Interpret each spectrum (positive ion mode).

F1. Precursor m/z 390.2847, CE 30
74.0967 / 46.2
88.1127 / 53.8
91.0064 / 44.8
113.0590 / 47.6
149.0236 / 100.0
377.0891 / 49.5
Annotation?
Ion formula probably C20H40NO6+. This scan alone may not settle the call. (p = 0.82) The spectrum may be mixed. RT = 28.8 min.
Fragment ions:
  74.0967: C4H12N+
  88.1127: C5H14N+
  113.0590: C6H9O2+
  149.0236: C8H5O3+

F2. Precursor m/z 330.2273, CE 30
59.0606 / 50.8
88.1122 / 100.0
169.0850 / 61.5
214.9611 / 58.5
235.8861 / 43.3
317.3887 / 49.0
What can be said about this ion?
Ion formula C17H32NO5+; adduct and structure open. Some main peaks are unassigned, so the spectrum may be mixed. The spectrum may be mixed. RT = 28.8 min

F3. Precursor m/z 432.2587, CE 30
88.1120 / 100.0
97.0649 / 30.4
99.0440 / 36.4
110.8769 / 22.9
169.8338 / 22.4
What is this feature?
Ion formula probably C21H38NO8+. This scan alone may not settle the call. (p = 0.83) The spectrum may be mixed. RT = 28.8 min.
Fragment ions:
  88.1120: C5H14N+
  97.0649: C6H9O+
  99.0440: C5H7O2+

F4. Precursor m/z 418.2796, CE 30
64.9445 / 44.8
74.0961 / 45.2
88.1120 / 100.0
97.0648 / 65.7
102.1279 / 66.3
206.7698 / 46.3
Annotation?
Ion formula C21H40NO7+; adduct and structure open. This scan alone may not settle the call. (p = 0.91) The spectrum may be mixed. RT = 28.8 min.
Fragment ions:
  74.0961: C4H12N+
  88.1120: C5H14N+
  97.0648: C6H9O+
  102.1279: C6H16N+

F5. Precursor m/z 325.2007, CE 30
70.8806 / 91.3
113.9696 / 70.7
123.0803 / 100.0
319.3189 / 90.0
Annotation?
Ion formula C18H29O5+; adduct and structure open. This scan alone may not settle the call. Some main peaks are unassigned, so the spectrum may be mixed. The spectrum may be mixed. RT = 28.8 min

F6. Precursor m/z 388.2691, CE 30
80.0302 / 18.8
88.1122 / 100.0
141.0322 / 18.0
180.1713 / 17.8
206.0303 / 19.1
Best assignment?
Ion formula probably C20H38NO6+. (p = 0.60) The spectrum may be mixed. RT = 28.8 min.
Candidates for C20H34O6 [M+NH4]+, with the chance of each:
  0.30 TXB2, CCCCCC(O)C=CC1OC(O)CC(O)C1CC=CCCCC(=O)O
  0.70 none of these
Fragment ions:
  88.1122: C5H14N+

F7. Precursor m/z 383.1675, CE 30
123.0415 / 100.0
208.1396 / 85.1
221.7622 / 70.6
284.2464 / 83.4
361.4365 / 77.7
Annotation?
Ion formula probably C17H28NaO8+. This ion alone may not settle the call. The spectrum may be mixed. RT = 28.8 min

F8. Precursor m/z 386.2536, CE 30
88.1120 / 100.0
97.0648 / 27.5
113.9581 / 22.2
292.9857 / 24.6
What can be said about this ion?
Ion formula probably C20H36NO6+. (p = 0.51) The spectrum may be mixed. RT = 28.8 min.
Fragment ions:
  88.1120: C5H14N+
  97.0648: C6H9O+

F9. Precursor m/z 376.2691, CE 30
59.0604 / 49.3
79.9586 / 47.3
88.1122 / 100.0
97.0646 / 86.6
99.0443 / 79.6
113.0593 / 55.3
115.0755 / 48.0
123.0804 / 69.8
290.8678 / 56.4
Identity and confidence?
Ion formula probably C19H38NO6+. This scan alone may not settle the call. (p = 0.70) The spectrum may be mixed. RT = 28.8 min.
Fragment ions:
  88.1122: C5H14N+
  97.0646: C6H9O+
  99.0443: C5H7O2+
  113.0593: C6H9O2+
  115.0755: C6H11O2+
  123.0804: C8H11O+

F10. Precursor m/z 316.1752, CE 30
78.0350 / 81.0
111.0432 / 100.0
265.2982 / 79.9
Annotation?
Ion formula C15H26NO6+; adduct and structure open. This scan alone may not settle the call. The spectrum may be mixed. RT = 28.8 min

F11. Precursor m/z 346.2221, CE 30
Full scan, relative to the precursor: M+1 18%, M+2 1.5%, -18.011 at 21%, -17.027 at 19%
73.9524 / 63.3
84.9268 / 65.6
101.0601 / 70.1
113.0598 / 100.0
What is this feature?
Ion formula probably C17H32NO6+. (p = 0.52). RT = 28.8 min.
Fragment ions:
  101.0601: C5H9O2+
  113.0598: C6H9O2+

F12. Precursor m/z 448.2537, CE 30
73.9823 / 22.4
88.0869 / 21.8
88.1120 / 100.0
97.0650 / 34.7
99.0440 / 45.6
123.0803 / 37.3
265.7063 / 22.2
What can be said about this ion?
By mass alone: 123.0803 C8H11O+, 99.0440 C5H7O2+, 97.0650 C6H9O+, 88.1120 C5H14N+, 88.0869 C3H10N3+. No confident formula. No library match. The spectrum may be mixed. RT = 28.8 min

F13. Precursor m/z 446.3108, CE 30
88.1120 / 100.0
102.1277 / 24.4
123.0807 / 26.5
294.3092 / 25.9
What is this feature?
Ion formula probably C23H44NO7+. This scan alone may not settle the call. (p = 0.72) The spectrum may be mixed. RT = 28.8 min.
Fragment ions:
  88.1120: C5H14N+
  102.1277: C6H16N+
  123.0807: C8H11O+

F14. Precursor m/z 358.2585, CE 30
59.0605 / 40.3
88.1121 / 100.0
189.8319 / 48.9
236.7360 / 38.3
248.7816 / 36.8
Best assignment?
Ion formula probably C19H36NO5+. This scan alone may not settle the call. Some main peaks are unassigned, so the spectrum may be mixed. The spectrum may be mixed. RT = 28.8 min

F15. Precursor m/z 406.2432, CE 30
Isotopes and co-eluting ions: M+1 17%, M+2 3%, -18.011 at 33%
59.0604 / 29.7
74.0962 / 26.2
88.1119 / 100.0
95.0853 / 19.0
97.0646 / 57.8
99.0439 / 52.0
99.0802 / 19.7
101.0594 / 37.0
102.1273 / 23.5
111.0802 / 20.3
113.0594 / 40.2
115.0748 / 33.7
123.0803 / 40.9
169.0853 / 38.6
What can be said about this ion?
Ion formula probably C19H36NO8+. (p = 0.76). RT = 28.8 min.
Fragment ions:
  95.0853: C7H11+
  97.0646: C6H9O+
  99.0439: C5H7O2+
  99.0802: C6H11O+
  101.0594: C5H9O2+
  111.0802: C7H11O+
  113.0594: C6H9O2+
  115.0748: C6H11O2+
  123.0803: C8H11O+
  169.0853: C9H13O3+

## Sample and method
Species: Caenorhabditis elegans
Mass spectrometer: Thermo Orbitrap ID-X Tribrid
Time: day 1 adult
Genotype: wild type
Method: positive mode lipidomics, C18
Medium: NGM plates with OP50, 51 mM NaCl
Material: whole worms (day 1 adults)
Run details: sample source: C.Elegans tissue
Project: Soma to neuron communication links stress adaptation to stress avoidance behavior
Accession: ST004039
